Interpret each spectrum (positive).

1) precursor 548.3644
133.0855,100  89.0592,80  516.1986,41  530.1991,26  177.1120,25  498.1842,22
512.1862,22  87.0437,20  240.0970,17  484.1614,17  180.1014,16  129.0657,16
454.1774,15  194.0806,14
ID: Ion C24H54NO12+, likely [M+NH4]+ of C24H50O12; structure open. Likely class: Organooxygen compounds. A better scan would help confirm this. Estimated probability 0.88. tR 3.9 min.
Peak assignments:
87.0437 C4H7O2+
89.0592 C4H9O2+
133.0855 C6H13O3+
177.1120 C8H17O4+
180.1014 C10H14NO2+
194.0806 C10H12NO3+
Possible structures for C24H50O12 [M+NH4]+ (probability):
CCOCCOCCOCCOCCOCCOCCOCCOCCOCCOCCOCCO (in silico) 0.12
something else 0.88

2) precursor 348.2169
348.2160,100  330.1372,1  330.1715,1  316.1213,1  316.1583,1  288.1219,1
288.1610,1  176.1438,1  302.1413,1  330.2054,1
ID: Tentative composition C20H30NO4+. A better scan would help confirm this. tR 4.1 min.

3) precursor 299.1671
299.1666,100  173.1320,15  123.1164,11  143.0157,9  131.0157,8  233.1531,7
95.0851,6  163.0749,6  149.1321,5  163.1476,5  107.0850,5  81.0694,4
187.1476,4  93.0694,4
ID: Tentative composition C16H27O3S+. Estimated probability 0.75. tR 3.8 min.
Peak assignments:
81.0694 C6H9+
93.0694 C7H9+
95.0851 C7H11+
107.0850 C8H11+ (loss of C8H16O3S)
123.1164 C9H15+ (loss of C7H12O3S)
131.0157 C5H7O2S+ (loss of C11H20O)
143.0157 C6H7O2S+ (loss of C10H20O)
149.1321 C11H17+ (loss of C5H10O3S)
163.0749 C10H11O2+ (loss of C6H16OS)
163.1476 C12H19+ (loss of C4H8O3S)
173.1320 C13H17+ (loss of C3H10O3S)
187.1476 C14H19+ (loss of C2H8O3S)
233.1531 C15H21O2+ (loss of CH6OS)
299.1666 precursor

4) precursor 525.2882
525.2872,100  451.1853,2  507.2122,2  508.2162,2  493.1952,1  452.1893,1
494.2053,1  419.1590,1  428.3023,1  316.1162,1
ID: Tentative composition C22H46NaO12+. Another ion of the same compound would help confirm this. tR 3.9 min.

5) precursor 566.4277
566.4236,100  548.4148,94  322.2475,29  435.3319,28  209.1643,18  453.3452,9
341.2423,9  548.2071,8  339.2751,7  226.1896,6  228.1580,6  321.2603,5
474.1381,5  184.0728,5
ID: Tentatively O=C1CCCCCNC(=O)CCCCCNC(=O)CCCCCNC(=O)CCCCCNC(=O)CCCCCN1 (C30H55N5O5, [M+H]+). Estimated probability 0.61. tR 4.3 min.
Peak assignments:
209.1643 C12H21N2O+
226.1896 C12H24N3O+
228.1580 C12H22NO3+
322.2475 C18H32N3O2+
341.2423 C18H33N2O4+
435.3319 C24H43N4O3+ (loss of C6H13NO2)
453.3452 C29H45N2O2+ (loss of CH11N3O3)
548.4148 C30H54N5O4+ (loss of H2O)
566.4236 precursor
Possible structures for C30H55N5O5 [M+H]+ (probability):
O=C1CCCCCNC(=O)CCCCCNC(=O)CCCCCNC(=O)CCCCCNC(=O)CCCCCN1 0.61
something else 0.39

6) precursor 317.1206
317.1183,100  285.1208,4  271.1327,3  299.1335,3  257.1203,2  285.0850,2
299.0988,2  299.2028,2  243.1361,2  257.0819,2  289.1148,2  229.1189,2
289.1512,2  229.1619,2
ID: Likely calcium adduct ion: CaC12H25N2O3S+. Estimated probability 0.54. tR 4.0 min.

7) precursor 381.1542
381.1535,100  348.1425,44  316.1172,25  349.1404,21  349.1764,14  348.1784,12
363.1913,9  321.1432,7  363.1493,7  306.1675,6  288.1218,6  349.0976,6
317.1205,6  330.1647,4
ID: Tentative composition C19H25O8+. A better scan would help confirm this. tR 4.1 min.

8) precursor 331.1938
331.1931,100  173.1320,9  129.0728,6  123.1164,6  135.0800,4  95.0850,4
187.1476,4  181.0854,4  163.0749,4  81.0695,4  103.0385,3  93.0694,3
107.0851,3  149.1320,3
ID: Ranked ion formulas (unconfirmed): C17H31O4S+ (100% of fragment height). The first would be C17H30O4S as [M+H]+. Assuming C17H31O4S+: fragments: 187.1476 C14H19+, 181.0854 C10H13O3+, 173.1320 C13H17+, 163.0749 C10H11O2+, 149.1320 C11H17+, 135.0800 C9H11O+, 129.0728 C7H13S+, 123.1164 C9H15+, 107.0851 C8H11+, 103.0385 C4H7O3+, 95.0850 C7H11+, 93.0694 C7H9+, 81.0695 C6H9+. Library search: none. tR 4.2 min.

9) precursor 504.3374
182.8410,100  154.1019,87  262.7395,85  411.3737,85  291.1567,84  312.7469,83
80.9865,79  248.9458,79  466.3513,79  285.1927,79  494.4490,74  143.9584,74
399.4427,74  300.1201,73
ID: Composition C22H50NO11+; not identified further. A better scan would help confirm this. tR 3.7 min.

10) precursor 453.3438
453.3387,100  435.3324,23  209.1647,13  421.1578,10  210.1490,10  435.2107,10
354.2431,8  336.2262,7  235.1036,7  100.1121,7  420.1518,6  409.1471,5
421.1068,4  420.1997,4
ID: Composition C24H45N4O4+; not identified further. A better scan would help confirm this. tR 4.2 min.

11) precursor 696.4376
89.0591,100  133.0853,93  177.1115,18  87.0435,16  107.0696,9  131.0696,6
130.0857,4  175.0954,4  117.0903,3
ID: Likely HO-PEG15-OH, OCCOCCOCCOCCOCCOCCOCCOCCOCCOCCOCCOCCOCCOCCOCCO (C30H62O16, [M+NH4]+). Likely class: Organooxygen compounds. Estimated probability 0.89. tR 4.4 min.
Peak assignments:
87.0435 C4H7O2+
89.0591 C4H9O2+
107.0696 C4H11O3+
131.0696 C6H11O3+
133.0853 C6H13O3+
177.1115 C8H17O4+
Possible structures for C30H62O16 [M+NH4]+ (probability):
HO-PEG15-OH, OCCOCCOCCOCCOCCOCCOCCOCCOCCOCCOCCOCCOCCOCCOCCO 0.89
something else 0.11

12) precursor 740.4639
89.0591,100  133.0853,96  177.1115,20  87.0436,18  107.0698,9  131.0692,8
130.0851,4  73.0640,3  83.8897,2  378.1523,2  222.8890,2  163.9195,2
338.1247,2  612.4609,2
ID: Likely HO-PEG16-OH, OCCOCCOCCOCCOCCOCCOCCOCCOCCOCCOCCOCCOCCOCCOCCOCCO (C32H66O17, [M+NH4]+). Likely class: Organooxygen compounds. Estimated probability 0.82. tR 4.6 min.
Peak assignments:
87.0436 C4H7O2+
89.0591 C4H9O2+
107.0698 C4H11O3+
131.0692 C6H11O3+
133.0853 C6H13O3+
177.1115 C8H17O4+
Possible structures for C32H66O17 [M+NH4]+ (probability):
HO-PEG16-OH, OCCOCCOCCOCCOCCOCCOCCOCCOCCOCCOCCOCCOCCOCCOCCOCCO 0.82
something else 0.18

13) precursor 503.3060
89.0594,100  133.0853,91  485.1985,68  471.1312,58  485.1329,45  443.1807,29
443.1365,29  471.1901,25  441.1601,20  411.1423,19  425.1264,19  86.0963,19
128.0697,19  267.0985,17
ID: Small ions: 133.0853 C6H13O3+, 128.0697 C6H10NO2+, 89.0594 C4H9O2+, 86.0963 C5H12N+. No confident formula. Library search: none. tR 3.9 min.

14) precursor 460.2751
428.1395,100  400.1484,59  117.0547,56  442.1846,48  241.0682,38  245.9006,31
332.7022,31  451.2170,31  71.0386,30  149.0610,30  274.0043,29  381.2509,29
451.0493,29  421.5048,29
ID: Composition C19H42NO11+; not identified further. A better scan would help confirm this. tR 4.1 min.

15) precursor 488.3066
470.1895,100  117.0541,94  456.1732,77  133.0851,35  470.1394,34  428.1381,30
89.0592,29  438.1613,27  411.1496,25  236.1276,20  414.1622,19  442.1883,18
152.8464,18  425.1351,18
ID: Composition C21H46NO11+; not identified further. A better scan would help confirm this. tR 4.1 min.

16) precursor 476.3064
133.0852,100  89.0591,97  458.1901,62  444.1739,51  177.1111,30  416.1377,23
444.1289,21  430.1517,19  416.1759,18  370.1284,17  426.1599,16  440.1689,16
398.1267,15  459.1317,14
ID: Likely decaethylene glycol, OCCOCCOCCOCCOCCOCCOCCOCCOCCOCCO (C20H42O11, [M+NH4]+). tR 3.7 min.

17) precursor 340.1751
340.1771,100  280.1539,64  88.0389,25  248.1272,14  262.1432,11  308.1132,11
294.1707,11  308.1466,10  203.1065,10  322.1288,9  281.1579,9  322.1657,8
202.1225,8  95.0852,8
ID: Neutral losses: C2H4O2 to 280.1539. Ranked ion formulas (unconfirmed): C17H26NO6+ (63% of fragment height). The first would be C17H25NO6 as [M+H]+. Assuming C17H26NO6+: peaks explained: 280.1539 C15H22NO4+, 262.1432 C15H20NO3+, 248.1272 C14H18NO3+, 203.1065 C13H15O2+, 202.1225 C13H16NO+, 95.0852 C7H11+, 88.0389 C3H6NO2+. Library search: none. tR 4.0 min.

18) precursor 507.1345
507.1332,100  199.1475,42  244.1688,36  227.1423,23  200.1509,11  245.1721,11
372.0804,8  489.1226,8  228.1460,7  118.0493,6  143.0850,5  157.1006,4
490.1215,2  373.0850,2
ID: Neutral losses: H2O to 489.1226. Small ions: 157.1006 C12H13+, 143.0850 C11H11+, 118.0493 C4H8NO3+. No confident formula. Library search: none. tR 4.0 min.

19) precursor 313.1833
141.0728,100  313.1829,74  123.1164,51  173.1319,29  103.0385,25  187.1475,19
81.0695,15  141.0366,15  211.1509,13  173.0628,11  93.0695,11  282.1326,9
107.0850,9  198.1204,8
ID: Ranked ion formulas (unconfirmed): C17H29O3S+ (85% of fragment height). Assuming C17H29O3S+: assigned ions: 211.1509 C13H23S+, 187.1475 C14H19+, 173.1319 C13H17+, 173.0628 C8H13O2S+, 141.0728 C8H13S+, 141.0366 C7H9OS+, 123.1164 C9H15+, 107.0850 C8H11+, 103.0385 C4H7O3+, 93.0695 C7H9+, 81.0695 C6H9+. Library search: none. tR 4.2 min.

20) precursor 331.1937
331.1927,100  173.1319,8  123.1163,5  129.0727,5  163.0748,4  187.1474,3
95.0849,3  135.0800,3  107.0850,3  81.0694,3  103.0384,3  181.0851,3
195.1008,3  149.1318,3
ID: Ranked ion formulas (unconfirmed): C17H31O4S+ (100% of fragment height). The first would be C17H30O4S as [M+H]+. Assuming C17H31O4S+: fragments: 195.1008 C11H15O3+, 187.1474 C14H19+, 181.0851 C10H13O3+, 173.1319 C13H17+, 163.0748 C10H11O2+, 149.1318 C11H17+, 135.0800 C9H11O+, 129.0727 C7H13S+, 123.1163 C9H15+, 107.0850 C8H11+, 103.0384 C4H7O3+, 95.0849 C7H11+, 81.0694 C6H9+. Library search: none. tR 4.6 min.

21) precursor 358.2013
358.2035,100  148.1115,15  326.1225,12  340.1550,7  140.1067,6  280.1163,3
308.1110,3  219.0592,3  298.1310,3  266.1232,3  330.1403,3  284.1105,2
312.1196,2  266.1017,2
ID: Small ions: 148.1115 C10H14N+, 140.1067 C8H14NO+. No confident formula. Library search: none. tR 4.4 min.

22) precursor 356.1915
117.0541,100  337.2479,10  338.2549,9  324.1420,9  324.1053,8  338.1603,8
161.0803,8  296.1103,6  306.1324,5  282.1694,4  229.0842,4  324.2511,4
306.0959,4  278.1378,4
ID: Tentatively COC(=O)COCCOCCOCCOCCOCC(=O)OC (C14H26O9, [M+NH4]+). A better scan would help confirm this. Estimated probability 0.58. tR 4.3 min.
Peak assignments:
117.0541 C5H9O3+
161.0803 C7H13O4+ (loss of C7H17NO5)
Possible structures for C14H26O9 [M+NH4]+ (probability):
COC(=O)COCCOCCOCCOCCOCC(=O)OC 0.58
O=C(O)CCOCCOCCOCCOCCOCCC(=O)O 0.08
something else 0.34

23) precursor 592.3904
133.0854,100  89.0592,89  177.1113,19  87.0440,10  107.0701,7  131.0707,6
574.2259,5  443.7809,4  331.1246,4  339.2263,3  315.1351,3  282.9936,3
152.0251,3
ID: Ion C26H58NO13+, likely [M+NH4]+ of C26H54O13; structure open. Likely class: Organooxygen compounds. Estimated probability 0.81. tR 4.0 min.
Peak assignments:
87.0440 C4H7O2+
89.0592 C4H9O2+
107.0701 C4H11O3+
131.0707 C6H11O3+
133.0854 C6H13O3+
177.1113 C8H17O4+
Possible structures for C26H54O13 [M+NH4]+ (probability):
CCOCCOCCOCCOCCOCCOCCOCCOCCOCCOCCOCCOCCO 0.16
OCCOCCOCCOCCOCCOCCCCOCCOCCOCCOCCOCCOCCO 0.09
something else 0.75

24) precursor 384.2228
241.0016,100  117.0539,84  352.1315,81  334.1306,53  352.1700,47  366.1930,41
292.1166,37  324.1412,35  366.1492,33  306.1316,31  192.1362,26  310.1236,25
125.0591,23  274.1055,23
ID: Small ions: 125.0591 C7H9O2+, 117.0539 C5H9O3+. No confident formula. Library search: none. tR 4.3 min.

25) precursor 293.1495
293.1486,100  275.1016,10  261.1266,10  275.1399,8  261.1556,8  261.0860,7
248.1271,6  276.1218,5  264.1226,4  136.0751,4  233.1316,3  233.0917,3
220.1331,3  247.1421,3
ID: Tentative composition C15H21N2O4+. tR 3.7 min.

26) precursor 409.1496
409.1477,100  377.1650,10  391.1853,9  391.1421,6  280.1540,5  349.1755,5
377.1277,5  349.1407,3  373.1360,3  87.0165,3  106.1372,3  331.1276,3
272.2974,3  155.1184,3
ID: Composition C20H25O9+; not identified further. A better scan would help confirm this. tR 4.1 min.

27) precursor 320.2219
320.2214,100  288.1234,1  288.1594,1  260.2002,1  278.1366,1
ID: Tentative composition C19H30NO3+. tR 3.9 min.

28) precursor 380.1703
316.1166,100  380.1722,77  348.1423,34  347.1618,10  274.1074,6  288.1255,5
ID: Tentative composition C19H26NO7+. Estimated probability 0.57. tR 4.0 min.
Peak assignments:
316.1166 C17H18NO5+ (loss of C2H8O2)
348.1423 C18H22NO6+ (loss of CH4O)
380.1722 precursor

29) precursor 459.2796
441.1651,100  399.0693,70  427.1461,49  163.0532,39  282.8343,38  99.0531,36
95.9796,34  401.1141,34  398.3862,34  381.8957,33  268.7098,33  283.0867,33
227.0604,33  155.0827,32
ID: Tentative composition C20H43O11+. A better scan would help confirm this. tR 3.7 min.

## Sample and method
Source given for the study: environmental samples
MS platform: LTQ Orbitrap Elite
Study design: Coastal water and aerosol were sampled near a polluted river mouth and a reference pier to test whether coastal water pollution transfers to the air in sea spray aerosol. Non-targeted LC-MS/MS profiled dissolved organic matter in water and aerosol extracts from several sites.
Setting: pier ocean water
Material: seawater or river water
Latitude and longitude as deposited: 32.87 N, 117.26 W
Extract: PPL solid-phase extraction
Method: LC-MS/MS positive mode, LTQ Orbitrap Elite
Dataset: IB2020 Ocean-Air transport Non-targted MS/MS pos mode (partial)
